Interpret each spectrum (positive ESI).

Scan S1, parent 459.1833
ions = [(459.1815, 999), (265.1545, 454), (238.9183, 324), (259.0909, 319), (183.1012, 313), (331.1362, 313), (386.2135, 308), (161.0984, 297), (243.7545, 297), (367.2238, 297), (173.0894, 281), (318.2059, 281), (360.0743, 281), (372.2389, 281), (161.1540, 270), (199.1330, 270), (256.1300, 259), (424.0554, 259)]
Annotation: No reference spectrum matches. No formula scored well. By mass alone: 161.1540 C9H21O2+. Observed at 197 s.

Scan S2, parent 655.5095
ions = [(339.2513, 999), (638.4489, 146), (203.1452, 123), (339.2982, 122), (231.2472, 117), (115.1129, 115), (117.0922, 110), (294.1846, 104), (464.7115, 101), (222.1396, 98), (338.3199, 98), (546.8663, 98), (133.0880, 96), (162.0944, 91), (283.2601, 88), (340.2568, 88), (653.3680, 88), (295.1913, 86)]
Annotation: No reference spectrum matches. No formula scored well. By mass alone: 117.0922 C6H13O2+, 115.1129 C7H15O+. Observed at 426 s.

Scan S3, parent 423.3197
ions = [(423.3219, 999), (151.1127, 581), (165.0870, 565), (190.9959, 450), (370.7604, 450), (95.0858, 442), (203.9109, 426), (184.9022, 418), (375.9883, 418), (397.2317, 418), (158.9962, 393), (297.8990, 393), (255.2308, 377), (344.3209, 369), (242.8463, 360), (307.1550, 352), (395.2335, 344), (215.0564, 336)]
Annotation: Best ion formula, uncertain: C27H44NaO2+. This ion alone may not settle the call. Much of the strong signal is not assigned to this ion. Observed at 510 s.

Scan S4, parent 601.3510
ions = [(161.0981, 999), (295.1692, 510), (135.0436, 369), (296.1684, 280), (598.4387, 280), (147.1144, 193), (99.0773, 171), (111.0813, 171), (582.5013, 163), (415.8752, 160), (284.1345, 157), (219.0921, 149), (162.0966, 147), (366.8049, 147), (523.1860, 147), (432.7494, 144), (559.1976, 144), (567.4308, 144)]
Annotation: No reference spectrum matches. No formula scored well. By mass alone: 111.0813 C7H11O+. Observed at 496 s.

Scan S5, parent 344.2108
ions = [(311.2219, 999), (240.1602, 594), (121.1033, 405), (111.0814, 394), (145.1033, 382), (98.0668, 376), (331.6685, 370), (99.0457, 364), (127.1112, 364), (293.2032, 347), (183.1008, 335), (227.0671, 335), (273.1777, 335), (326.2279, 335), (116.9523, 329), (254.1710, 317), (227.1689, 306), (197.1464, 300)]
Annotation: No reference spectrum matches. No formula scored well. By mass alone: 111.0814 C7H11O+. Observed at 231 s.

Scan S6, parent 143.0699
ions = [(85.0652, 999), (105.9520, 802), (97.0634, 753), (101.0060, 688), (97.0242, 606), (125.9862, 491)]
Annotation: Ion C7H11O3+, likely [M+H]+ of C7H10O3; structure open. Much of the strong signal is not assigned to this ion. Observed at 132 s.

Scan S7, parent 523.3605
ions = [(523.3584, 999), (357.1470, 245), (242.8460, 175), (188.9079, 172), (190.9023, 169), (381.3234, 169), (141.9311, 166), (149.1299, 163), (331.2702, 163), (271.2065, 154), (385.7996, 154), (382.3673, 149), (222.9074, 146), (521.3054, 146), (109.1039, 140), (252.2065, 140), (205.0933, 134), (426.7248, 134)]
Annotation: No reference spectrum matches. No formula scored well. Observed at 531 s.

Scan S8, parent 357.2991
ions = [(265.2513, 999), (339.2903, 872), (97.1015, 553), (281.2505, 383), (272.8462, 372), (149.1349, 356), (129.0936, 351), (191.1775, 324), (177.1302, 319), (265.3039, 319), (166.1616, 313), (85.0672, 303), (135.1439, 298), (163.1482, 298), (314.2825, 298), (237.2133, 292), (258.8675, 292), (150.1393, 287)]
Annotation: Best ion formula, uncertain: C21H41O4+. Much of the strong signal is not assigned to this ion. Observed at 450 s.

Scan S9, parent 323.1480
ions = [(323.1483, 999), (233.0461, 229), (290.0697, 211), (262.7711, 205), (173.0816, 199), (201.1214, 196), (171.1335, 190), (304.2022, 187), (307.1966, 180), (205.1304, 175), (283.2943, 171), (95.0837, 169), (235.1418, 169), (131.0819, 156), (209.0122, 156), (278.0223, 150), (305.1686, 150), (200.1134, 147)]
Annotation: Best ion formula, uncertain: C15H24NaO6+. This spectrum alone may not be enough to confirm it. Much of the strong signal is not assigned to this ion. Observed at 215 s.

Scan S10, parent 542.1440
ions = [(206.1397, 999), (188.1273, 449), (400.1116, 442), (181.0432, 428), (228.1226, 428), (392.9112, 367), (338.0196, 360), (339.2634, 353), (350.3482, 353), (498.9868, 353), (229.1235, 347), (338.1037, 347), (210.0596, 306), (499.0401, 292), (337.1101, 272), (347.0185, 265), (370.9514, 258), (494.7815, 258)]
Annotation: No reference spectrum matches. Ranked ion formulas (unconfirmed): C30H24NO9+ (score 0.18, explains 57%). Observed at 57 s.

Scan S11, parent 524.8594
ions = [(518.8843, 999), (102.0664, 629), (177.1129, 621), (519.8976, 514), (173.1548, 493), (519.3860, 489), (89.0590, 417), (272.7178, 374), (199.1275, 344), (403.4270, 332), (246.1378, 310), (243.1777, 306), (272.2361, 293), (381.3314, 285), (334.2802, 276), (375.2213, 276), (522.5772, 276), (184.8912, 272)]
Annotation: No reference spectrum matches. No formula scored well. By mass alone: 173.1548 C10H21O2+, 89.0590 C4H9O2+. Often a marker: 89.0590 (polyethylene glycol unit); isomers are possible. Observed at 516 s.

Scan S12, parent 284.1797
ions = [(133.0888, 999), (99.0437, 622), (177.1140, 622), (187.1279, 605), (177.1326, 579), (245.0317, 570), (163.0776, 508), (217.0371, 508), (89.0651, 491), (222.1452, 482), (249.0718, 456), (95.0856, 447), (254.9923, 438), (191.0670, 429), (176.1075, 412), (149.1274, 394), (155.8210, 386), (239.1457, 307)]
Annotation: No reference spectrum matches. No formula scored well. By mass alone: 149.1274 C6H17N2O2+, 95.0856 C7H11+. Observed at 133 s.

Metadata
Sample origin: Homo sapiens
MS platform: maXis
Sample: material: skin swab, Face; treatment: common beauty products applied; method: C18 positive ESI, maXis Q-TOF; time: week 5.5; clinical group: healthy
Dataset: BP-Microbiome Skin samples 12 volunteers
